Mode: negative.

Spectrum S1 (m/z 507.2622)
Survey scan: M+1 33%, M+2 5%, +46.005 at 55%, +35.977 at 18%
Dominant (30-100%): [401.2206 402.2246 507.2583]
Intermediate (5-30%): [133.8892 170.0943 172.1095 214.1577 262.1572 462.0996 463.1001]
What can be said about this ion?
No confident formula. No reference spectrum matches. Retention time: 5.4 min. Collision energy 30.

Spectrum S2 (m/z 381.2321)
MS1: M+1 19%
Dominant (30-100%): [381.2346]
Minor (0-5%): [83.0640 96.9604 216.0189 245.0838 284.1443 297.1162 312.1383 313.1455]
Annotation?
Tentative composition C18H37O6S-. A better scan would help confirm this. Retention time: 6.1 min. Collision energy 30.

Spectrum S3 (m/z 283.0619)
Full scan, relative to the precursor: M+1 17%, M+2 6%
Dominant (30-100%): [268.0388 [C15H8O5-•] 283.0619 [C16H11O5- precursor]]
Minor (0-5%): [63.0796 85.8835 99.0640 129.1384 223.7852]
Best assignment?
[M-H]- of C16H12O5; a weak lead is Acacetin, COc1ccc(-c2cc(=O)c3c(O)cc(O)cc3o2)cc1 or something close to it. Estimated probability 0.56. Retention time: 5.6 min. Collision energy 30.
Structure candidates for C16H12O5 [M-H]-, most likely first: Genkwanin, COc1cc(O)c2c(=O)cc(-c3ccc(O)cc3)oc2c1 (30%); Acacetin, COc1ccc(-c2cc(=O)c3c(O)cc(O)cc3o2)cc1 (4%); Prunetin, COc1cc(O)c2c(=O)c(-c3ccc(O)cc3)coc2c1 (4%); not listed (62%)

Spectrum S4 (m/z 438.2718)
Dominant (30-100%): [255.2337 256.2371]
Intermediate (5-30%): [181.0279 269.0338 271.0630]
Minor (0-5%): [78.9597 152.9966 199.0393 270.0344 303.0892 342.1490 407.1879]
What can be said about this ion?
Likely the lipid LPA 18:0 (C21H43O7P, [M-H]-). What was isolated is the M+1 isotope of that ion. Estimated probability 0.81. The spectrum may be mixed. Retention time: 6.0 min. Collision energy 30.

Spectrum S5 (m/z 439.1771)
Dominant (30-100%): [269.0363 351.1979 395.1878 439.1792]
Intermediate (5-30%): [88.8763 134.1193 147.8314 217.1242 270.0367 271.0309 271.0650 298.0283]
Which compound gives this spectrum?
Tentative composition C25H27O7-. The spectrum may be mixed. Retention time: 5.5 min. Collision energy 30.

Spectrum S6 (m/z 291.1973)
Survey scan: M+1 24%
Dominant (30-100%): [291.1975 [C18H27O3- precursor]]
Intermediate (5-30%): [121.1025 [C9H13-] 125.0977 [C8H13O-] 185.1184 [C10H17O3-] 233.1239]
Annotation?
A weak lead: FA 18:4;O, C18H28O3, [M-H]-. Estimated probability 0.68. Retention time: 6.0 min. Collision energy 30.

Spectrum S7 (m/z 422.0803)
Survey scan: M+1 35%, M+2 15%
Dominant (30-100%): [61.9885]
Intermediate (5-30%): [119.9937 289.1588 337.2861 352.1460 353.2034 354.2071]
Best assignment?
No confident formula. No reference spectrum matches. Retention time: 5.7 min. Collision energy 30.

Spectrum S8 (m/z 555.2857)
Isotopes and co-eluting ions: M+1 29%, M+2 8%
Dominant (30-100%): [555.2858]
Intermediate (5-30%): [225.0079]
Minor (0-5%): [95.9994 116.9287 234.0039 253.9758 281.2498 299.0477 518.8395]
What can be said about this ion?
A weak lead: SQMG 16:0, C25H48O11S, [M-H]-. Retention time: 5.6 min. Collision energy 30.

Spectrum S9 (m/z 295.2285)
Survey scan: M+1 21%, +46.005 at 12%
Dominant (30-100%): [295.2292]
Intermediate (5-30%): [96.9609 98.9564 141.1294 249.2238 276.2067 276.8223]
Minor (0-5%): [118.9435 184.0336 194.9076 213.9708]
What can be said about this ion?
Tentative composition C18H31O3-. Retention time: 5.7 min. Collision energy 30.

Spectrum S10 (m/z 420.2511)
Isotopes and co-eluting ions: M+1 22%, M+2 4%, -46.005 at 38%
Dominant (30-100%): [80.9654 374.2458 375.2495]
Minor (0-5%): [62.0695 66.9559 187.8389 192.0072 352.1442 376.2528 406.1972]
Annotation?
Composition C22H34N3O5-; not identified further. A better scan would help confirm this. Retention time: 5.8 min. Collision energy 30.

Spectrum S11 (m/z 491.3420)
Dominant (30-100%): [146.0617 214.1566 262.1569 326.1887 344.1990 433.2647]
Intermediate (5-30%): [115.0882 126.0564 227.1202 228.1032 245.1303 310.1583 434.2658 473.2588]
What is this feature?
No confident formula. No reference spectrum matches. The spectrum may be mixed. Retention time: 6.0 min. Collision energy 30.

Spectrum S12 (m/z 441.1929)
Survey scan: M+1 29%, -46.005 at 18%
Dominant (30-100%): [397.2038 [C24H29O5-] 441.1920 [C25H29O7- precursor]]
Intermediate (5-30%): [78.9146 96.9602 116.9283 117.8577 271.0319 272.0612 286.0880 289.0712 346.9952 355.1596 398.1375 [C22H22O7-•] 423.1825 [C25H27O6-]]
Annotation?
Tentative composition C25H29O7-. Another ion of the same compound would help confirm this. Estimated probability 0.74. Retention time: 5.8 min. Collision energy 30.

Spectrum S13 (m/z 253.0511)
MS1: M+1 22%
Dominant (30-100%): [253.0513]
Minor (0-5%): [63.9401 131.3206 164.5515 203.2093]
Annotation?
Composition C15H9O4-; not identified further. Another ion of the same compound would help confirm this. Retention time: 5.5 min. Collision energy 30.

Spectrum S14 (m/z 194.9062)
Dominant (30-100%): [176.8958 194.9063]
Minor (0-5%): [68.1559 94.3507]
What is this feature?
Reads as inorganic or metal-containing ion. A better scan would help confirm this. Estimated probability 0.78. Retention time: 6.0 min. Collision energy 30.

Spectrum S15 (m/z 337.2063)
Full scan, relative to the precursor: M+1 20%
Dominant (30-100%): [337.2065 [C16H33O5S- precursor]]
Minor (0-5%): [96.9604 [HO4S-] 116.9220 145.0760 176.1204 [C12H16O-•] 203.1086 271.0764]
What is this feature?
Tentative composition C16H33O5S-. Another ion of the same compound would help confirm this. Estimated probability 0.87. Retention time: 6.0 min. Collision energy 30.

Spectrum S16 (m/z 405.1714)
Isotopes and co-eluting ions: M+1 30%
Dominant (30-100%): [321.0777 [C19H13O5-] 405.1714 [C25H25O5- precursor]]
Intermediate (5-30%): [336.1487 390.1483 [C24H22O5-•]]
Minor (0-5%): [226.9872 269.0349 293.0459 320.0936 321.1156 322.0800 336.1011 337.1328 391.1513]
Annotation?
Ion C25H25O5-, likely [M-H]- of C25H26O5; structure open. Estimated probability 0.85. Retention time: 5.8 min. Collision energy 30.
Structure candidates for C25H26O5 [M-H]-, most likely first: COc1cc(-c2ccc(OCC=C(C)C)c(O)c2)c(C)c(O)c1-c1ccc(O)cc1 (5%); COc1cc(-c2ccc(OCC=C(C)C)c(O)c2)c(OC)cc1-c1ccc(O)cc1 (5%); 4''-Deoxyterprenin, COc1cc(-c2ccccc2)c(OC)c(O)c1-c1ccc(OCC=C(C)C)c(O)c1 (4%); 4''-Deoxyisoterprenin, COc1cc(-c2ccccc2)c(OC)c(O)c1-c1ccc(O)c(OCC=C(C)C)c1 (4%); COc1cc(-c2ccc(OCC=C(C)C)cc2)c(OC)c(O)c1-c1ccc(O)cc1 (4%); not listed (78%)

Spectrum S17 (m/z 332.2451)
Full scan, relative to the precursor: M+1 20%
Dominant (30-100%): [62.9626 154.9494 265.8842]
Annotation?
Tentative composition C17H34NO5-. Retention time: 6.0 min. Collision energy 30.

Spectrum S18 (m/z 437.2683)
Dominant (30-100%): [255.2336 [C16H31O2-]]
Intermediate (5-30%): [181.0277 [C5H10O5P-] 256.2369 269.0348]
Minor (0-5%): [152.9964]
What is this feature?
Ion C21H42O7P-, likely [M-H]- of C21H43O7P; structure open. Class: Glycerophospholipids. Estimated probability 0.96. The spectrum may be mixed. Retention time: 6.1 min. Collision energy 30.
Structure candidates for C21H43O7P [M-H]-, most likely first: CCCCCCCCCCCCCCCC(=O)OCC(O)COP(=O)(O)OCC (28%); CCCCCCCCCCCCCCCC(=O)OCC(O)COP(=O)(OC)OC (6%); not listed (66%)

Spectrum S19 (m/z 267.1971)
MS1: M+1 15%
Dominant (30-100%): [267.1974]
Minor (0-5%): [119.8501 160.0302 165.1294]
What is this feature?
Composition C16H27O3-; not identified further. Retention time: 5.8 min. Collision energy 30.

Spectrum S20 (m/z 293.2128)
Dominant (30-100%): [96.9604 275.2023 [C18H27O2-] 293.2129 [C18H29O3- precursor]]
Intermediate (5-30%): [121.1026 [C9H13-] 171.1030 [C9H15O3-] 183.1393 [C11H19O2-] 195.1390 [C12H19O2-] 220.1478 221.1552 [C14H21O2-] 235.1710 [C15H23O2-] 236.1059]
What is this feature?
Composition C18H29O3-; not identified further. Estimated probability 1.00. The spectrum may be mixed. Retention time: 5.7 min. Collision energy 30.

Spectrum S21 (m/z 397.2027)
Dominant (30-100%): [96.9606 379.1931 [C24H27O4-]]
Intermediate (5-30%): [285.1585 328.1298]
Identity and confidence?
Ion C24H29O5-, likely [M-H]- of C24H30O5; structure open. Estimated probability 0.71. The spectrum may be mixed. Retention time: 5.7 min. Collision energy 30.

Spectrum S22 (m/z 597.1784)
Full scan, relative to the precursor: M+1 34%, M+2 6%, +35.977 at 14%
Dominant (30-100%): [137.0248 [C7H5O3-]]
Intermediate (5-30%): [93.0348 [C6H5O-] 116.9286]
Minor (0-5%): [138.0280]
What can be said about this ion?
Ion C34H29O10-, likely [M-H]- of C34H30O10; structure open. Class: 2-arylbenzofuran flavonoids. Estimated probability 0.87. Retention time: 5.6 min. Collision energy 30.
Structure candidates for C34H30O10 [M-H]-, most likely first: Quiquesetinerviusin a, COc1cc(C2Oc3c(OC)cc(C=CCOC(=O)c4ccc(O)cc4)cc3C2COC(=O)c2ccc(O)cc2)ccc1O (48%); not listed (52%)

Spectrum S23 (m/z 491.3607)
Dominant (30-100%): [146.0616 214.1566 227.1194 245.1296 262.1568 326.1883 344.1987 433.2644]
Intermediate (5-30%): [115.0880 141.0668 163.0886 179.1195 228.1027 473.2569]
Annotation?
No confident formula. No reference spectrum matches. The spectrum may be mixed. Retention time: 6.0 min. Collision energy 30.

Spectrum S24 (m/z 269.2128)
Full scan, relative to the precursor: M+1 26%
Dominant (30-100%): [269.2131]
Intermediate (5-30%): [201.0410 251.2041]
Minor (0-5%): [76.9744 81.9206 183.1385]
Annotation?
Tentative composition C16H29O3-. Retention time: 5.6 min. Collision energy 30.

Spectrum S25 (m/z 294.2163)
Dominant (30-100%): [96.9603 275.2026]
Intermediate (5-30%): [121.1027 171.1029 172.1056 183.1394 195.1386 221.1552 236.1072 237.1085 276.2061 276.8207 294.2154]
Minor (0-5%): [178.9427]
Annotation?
Composition C18H29O3-; not identified further. What was isolated is the M+1 isotope of that ion. The spectrum may be mixed. Retention time: 5.7 min. Collision energy 30.

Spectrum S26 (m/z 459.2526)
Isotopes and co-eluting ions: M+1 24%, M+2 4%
Dominant (30-100%): [277.2181 [C18H29O2-]]
Intermediate (5-30%): [181.0277 [C5H10O5P-] 278.2219]
Minor (0-5%): [125.0011 152.9978 199.0384]
Annotation?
[M-H]- of C23H41O7P; a weak lead is CCC=CCC=CCC=CCCCCCCCC(=O)OCC(O)COP(=O)(O)OCC or something close to it. Class: Glycerophospholipids. Estimated probability 0.53. Retention time: 5.6 min. Collision energy 30.
Structure candidates for C23H41O7P [M-H]-, most likely first: CCC=CCC=CCC=CCCCCCCCC(=O)OCC(O)COP(=O)(O)OCC (53%); CCC=CCC=CCC=CCCCCCCCC(=O)OC(CO)COP(=O)(O)OCC (in silico) (3%); not listed (44%)

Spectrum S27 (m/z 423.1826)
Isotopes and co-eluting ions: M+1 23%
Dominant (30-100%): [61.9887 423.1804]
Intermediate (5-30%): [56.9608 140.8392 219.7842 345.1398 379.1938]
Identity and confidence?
Tentative composition C25H27O6-. A better scan would help confirm this. Retention time: 5.7 min. Collision energy 30.

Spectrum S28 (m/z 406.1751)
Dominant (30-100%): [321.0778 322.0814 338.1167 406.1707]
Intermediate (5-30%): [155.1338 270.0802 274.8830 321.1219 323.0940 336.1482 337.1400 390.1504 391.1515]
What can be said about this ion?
Ion C25H25O5-, likely [M-H]- of C25H26O5; structure open. What was isolated is the M+1 isotope of that ion. Estimated probability 0.80. Retention time: 5.7 min. Collision energy 30.

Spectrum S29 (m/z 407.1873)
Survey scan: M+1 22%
Dominant (30-100%): [338.1170 [C20H18O5-•]]
Intermediate (5-30%): [274.8816 323.0931 [C19H15O5-] 339.1185 407.1851 [C25H27O5- precursor]]
Minor (0-5%): [322.0803]
Identity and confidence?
Ion C25H27O5-, likely [M-H]- of C25H28O5; structure open. Estimated probability 0.87. Retention time: 5.7 min. Collision energy 30.

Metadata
Instrument: Thermo Orbitrap Exploris 120
Study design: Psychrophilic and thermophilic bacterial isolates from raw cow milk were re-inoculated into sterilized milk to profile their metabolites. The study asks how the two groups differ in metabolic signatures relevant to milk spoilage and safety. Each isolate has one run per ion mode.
Group: thermophile
Treatment: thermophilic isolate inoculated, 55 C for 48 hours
Method: negative ion mode
Material: sterilized milk culture
Strain: isolate CR2
Project: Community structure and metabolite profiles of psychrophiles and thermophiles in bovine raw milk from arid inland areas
